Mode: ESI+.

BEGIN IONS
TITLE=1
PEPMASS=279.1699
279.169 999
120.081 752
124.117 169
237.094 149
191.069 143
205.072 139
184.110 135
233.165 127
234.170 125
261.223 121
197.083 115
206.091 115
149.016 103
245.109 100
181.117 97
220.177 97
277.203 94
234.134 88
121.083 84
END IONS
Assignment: Ion C15H23N2O3+, likely [M+H]+ of C15H22N2O3; structure open. tR 159 s.
Fragment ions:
120.081: C8H10N+
191.069: C11H11O3+ (C4H12N2 lost)
233.165: C14H21N2O+ (CH2O2 lost)
279.169: C15H23N2O3+ precursor

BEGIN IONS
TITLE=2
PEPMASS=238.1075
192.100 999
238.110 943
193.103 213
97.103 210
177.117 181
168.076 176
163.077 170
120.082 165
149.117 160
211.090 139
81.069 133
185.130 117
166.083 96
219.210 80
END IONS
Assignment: Ranked ion formulas (unconfirmed): C12H16NO4+ (score 0.63, explains 32%). Top candidate: [M+H]+ of C12H15NO4. If C12H16NO4+: fragments: 192.100 C11H14NO2+, 81.069 C6H9+. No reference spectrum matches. tR 167 s.

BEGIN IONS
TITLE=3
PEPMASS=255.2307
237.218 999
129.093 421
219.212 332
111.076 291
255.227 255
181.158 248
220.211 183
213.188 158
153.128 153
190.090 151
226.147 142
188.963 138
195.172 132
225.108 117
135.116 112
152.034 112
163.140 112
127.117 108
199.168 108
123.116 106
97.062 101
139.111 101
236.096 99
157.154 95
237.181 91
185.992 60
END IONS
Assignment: Ion C16H31O2+, likely [M+H]+ of C16H30O2; structure open. tR 149 s.

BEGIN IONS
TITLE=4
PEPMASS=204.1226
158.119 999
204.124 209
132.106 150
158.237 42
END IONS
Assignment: Ion formula probably C9H18NO4+. This scan alone may not settle the call. tR 156 s.

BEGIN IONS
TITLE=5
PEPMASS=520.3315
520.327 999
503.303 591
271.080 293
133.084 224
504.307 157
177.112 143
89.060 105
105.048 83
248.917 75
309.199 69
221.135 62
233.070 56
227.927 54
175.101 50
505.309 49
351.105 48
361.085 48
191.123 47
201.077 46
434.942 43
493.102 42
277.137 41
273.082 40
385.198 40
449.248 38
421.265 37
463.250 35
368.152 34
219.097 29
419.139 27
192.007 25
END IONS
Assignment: Likely undecaethylene glycol, OCCOCCOCCOCCOCCOCCOCCOCCOCCOCCOCCO (C22H46O12, [M+NH4]+). tR 166 s.
Structure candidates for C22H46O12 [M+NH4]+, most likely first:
undecaethylene glycol, OCCOCCOCCOCCOCCOCCOCCOCCOCCOCCOCCO (83%)
none of these (17%)
Fragment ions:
89.060: C4H9O2+ from *CCOCCO
177.112: C8H17O4+ from *CCOCCOCCOCCO
271.080: C12H15O7+
273.082: C8H17O10+
503.303: C22H47O12+ (NH3 lost)
520.327: C22H50NO12+ precursor

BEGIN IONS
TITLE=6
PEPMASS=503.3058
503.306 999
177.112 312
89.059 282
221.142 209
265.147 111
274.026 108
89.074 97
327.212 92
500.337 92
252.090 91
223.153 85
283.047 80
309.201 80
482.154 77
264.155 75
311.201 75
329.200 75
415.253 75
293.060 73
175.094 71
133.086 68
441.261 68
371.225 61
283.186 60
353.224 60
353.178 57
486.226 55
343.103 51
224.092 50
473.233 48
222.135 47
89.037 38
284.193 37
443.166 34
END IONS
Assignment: Likely undecaethylene glycol, OCCOCCOCCOCCOCCOCCOCCOCCOCCOCCOCCO (C22H46O12, [M+H]+). tR 166 s.

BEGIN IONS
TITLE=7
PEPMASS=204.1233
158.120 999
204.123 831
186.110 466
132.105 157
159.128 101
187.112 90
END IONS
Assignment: Ion formula probably C9H18NO4+. This scan alone may not settle the call. tR 155 s.

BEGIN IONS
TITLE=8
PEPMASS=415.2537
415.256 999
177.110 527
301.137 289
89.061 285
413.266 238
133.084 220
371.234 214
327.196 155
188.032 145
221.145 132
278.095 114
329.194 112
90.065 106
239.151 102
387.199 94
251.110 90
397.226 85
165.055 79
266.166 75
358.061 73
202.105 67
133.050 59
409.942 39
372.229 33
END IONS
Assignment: Ion formula C18H39O10+; adduct and structure open. Much of the strong signal is not assigned to this ion. tR 155 s.

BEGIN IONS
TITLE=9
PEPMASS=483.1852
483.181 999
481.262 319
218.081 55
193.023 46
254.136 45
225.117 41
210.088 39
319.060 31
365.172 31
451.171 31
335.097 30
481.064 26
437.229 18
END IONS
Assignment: Ion formula C21H32NaO11+; adduct and structure open. Another ion of the same compound would help confirm this. tR 152 s.

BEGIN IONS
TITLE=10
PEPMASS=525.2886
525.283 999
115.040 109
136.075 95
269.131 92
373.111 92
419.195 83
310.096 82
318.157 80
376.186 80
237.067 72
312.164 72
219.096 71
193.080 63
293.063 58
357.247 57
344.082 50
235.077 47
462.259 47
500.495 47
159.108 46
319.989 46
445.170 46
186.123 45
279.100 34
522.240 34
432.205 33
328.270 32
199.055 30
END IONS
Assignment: Ion formula C22H46NaO12+; adduct and structure open. Another ion of the same compound would help confirm this. tR 162 s.

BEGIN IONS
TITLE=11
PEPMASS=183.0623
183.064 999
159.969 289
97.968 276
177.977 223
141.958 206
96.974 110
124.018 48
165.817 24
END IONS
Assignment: Likely inorganic or metal-containing ion. This scan alone may not settle the call. tR 166 s.

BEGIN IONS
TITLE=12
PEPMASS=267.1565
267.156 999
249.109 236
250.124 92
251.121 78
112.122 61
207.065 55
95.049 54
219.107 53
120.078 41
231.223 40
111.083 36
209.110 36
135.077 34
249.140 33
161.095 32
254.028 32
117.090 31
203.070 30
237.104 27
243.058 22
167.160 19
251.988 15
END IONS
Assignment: Ion formula probably C15H23O4+. This scan alone may not settle the call. tR 156 s.

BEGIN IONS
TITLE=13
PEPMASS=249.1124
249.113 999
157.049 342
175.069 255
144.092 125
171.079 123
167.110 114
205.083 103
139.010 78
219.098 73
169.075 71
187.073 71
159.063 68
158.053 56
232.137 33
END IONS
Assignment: Ion formula probably C14H17O4+. This scan alone may not settle the call. tR 161 s.

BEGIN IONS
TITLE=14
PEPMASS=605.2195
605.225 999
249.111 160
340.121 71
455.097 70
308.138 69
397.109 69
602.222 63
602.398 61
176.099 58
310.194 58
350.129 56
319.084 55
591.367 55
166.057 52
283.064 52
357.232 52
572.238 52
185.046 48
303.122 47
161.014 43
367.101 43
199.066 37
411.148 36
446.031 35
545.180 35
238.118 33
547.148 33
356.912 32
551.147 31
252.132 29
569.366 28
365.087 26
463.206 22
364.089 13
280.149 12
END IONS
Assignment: Ion formula probably C28H38NaO13+. This scan alone may not settle the call. tR 163 s.

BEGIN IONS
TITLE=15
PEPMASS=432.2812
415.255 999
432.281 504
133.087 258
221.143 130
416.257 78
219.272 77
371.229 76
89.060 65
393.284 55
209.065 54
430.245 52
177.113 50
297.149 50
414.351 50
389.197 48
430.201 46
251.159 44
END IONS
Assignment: Ion formula probably C18H42NO10+. Another ion of the same compound would help confirm this. tR 155 s.
Fragment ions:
89.060: C4H9O2+
133.087: C6H13O3+
177.113: C8H17O4+
209.065: C7H13O7+
371.229: C16H35O9+ (C2H7NO lost)
415.255: C18H39O10+ (NH3 lost)
432.281: C18H42NO10+ precursor

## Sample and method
Organism or sample type: Homo sapiens
Mass spectrometer: maXis
Preparation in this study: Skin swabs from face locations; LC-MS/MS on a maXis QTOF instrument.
Treatment: Colgate facial cleanser
Time: day 14, 0 hours after use
Material: facial skin swab
Project: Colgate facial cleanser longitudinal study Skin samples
